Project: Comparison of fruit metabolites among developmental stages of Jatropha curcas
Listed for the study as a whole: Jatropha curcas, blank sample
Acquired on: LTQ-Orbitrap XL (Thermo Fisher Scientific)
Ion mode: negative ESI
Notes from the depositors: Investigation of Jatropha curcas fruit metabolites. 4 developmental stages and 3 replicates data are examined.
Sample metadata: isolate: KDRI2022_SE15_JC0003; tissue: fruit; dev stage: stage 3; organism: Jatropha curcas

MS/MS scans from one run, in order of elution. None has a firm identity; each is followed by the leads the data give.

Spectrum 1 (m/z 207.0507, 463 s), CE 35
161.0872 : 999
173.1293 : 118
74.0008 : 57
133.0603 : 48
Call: The ion is C7H11O7-. A better scan would help confirm this. Much of the strong signal is not assigned to this ion.

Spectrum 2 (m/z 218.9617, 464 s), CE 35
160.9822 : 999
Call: Best ion formula, uncertain: C8H5Cl2O3-. A better scan would help confirm this. Much of the strong signal is not assigned to this ion.

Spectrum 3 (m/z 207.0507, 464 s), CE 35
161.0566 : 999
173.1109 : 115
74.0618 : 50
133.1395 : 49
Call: The ion is C7H11O7-. A better scan would help confirm this. Much of the strong signal is not assigned to this ion.

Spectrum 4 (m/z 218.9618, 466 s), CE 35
160.9575 : 999 = C6H3Cl2O- (C2H2O2 lost)
Call: The ion is C8H5Cl2O3-. A better scan would help confirm this.

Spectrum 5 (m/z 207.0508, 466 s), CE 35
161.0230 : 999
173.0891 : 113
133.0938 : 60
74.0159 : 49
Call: The ion is C7H11O7-. A better scan would help confirm this. Much of the strong signal is not assigned to this ion.

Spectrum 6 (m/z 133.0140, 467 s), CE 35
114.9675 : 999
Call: Best ion formula, uncertain: C4H5O5-. A better scan would help confirm this. Much of the strong signal is not assigned to this ion.

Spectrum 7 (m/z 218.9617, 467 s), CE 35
160.9572 : 999 = C6H3Cl2O- (C2H2O2 lost)
Call: The ion is C8H5Cl2O3-. Class: Benzene and substituted derivatives. A better scan would help confirm this.

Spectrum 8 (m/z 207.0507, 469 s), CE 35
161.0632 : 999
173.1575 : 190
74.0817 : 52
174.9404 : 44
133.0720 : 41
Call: The ion is C7H11O7-. A better scan would help confirm this. Much of the strong signal is not assigned to this ion.

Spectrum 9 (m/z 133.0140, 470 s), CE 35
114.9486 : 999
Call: Best ion formula, uncertain: C4H5O5-. A better scan would help confirm this. Much of the strong signal is not assigned to this ion.

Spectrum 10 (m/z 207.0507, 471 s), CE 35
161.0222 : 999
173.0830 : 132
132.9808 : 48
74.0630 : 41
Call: The ion is C7H11O7-. A better scan would help confirm this. Much of the strong signal is not assigned to this ion.

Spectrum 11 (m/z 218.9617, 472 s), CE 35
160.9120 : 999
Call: The ion is C8H5Cl2O3-. A better scan would help confirm this. Much of the strong signal is not assigned to this ion.

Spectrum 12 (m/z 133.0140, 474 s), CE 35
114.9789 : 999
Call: The ion is C4H5O5-. A better scan would help confirm this. Much of the strong signal is not assigned to this ion.

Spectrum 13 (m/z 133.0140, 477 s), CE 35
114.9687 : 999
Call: The ion is C4H5O5-. A better scan would help confirm this. Much of the strong signal is not assigned to this ion.

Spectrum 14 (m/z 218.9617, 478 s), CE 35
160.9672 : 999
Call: Best ion formula, uncertain: C8H5Cl2O3-. A better scan would help confirm this. Much of the strong signal is not assigned to this ion.

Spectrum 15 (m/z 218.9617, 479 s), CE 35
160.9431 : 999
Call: Best ion formula, uncertain: C8H5Cl2O3-. A better scan would help confirm this. Much of the strong signal is not assigned to this ion.

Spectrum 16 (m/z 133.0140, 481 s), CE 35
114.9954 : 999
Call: Reads as inorganic or metal-containing ion. A better scan would help confirm this.

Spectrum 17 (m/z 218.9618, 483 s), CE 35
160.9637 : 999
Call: The ion is C8H5Cl2O3-. A better scan would help confirm this. Much of the strong signal is not assigned to this ion.

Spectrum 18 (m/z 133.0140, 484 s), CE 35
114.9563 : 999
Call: The ion is C4H5O5-. A better scan would help confirm this. Much of the strong signal is not assigned to this ion.

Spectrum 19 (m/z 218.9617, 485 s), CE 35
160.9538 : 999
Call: The ion is C8H5Cl2O3-. A better scan would help confirm this. Much of the strong signal is not assigned to this ion.

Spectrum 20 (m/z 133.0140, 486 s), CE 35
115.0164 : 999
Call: The ion is C4H5O5-. A better scan would help confirm this. Much of the strong signal is not assigned to this ion.

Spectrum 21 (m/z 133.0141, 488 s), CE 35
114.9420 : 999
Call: Best ion formula, uncertain: C4H5O5-. A better scan would help confirm this. Much of the strong signal is not assigned to this ion.

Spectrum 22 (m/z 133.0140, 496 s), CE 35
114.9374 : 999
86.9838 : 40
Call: Best ion formula, uncertain: C4H5O5-. Much of the strong signal is not assigned to this ion.

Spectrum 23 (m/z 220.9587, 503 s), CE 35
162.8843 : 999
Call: Best ion formula, uncertain: C8H5Cl2O3-. What was isolated is the M+2 isotope of that ion.

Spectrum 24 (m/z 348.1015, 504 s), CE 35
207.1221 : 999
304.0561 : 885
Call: Best ion formula, uncertain: C16H18N3O4S-. A better scan would help confirm this. Much of the strong signal is not assigned to this ion.

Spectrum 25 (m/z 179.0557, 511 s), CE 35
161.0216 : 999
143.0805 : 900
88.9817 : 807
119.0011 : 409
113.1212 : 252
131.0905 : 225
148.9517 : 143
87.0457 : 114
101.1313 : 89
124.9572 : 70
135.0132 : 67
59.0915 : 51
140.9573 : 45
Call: The ion is C6H11O6-. This ion alone may not settle the call. Much of the strong signal is not assigned to this ion.
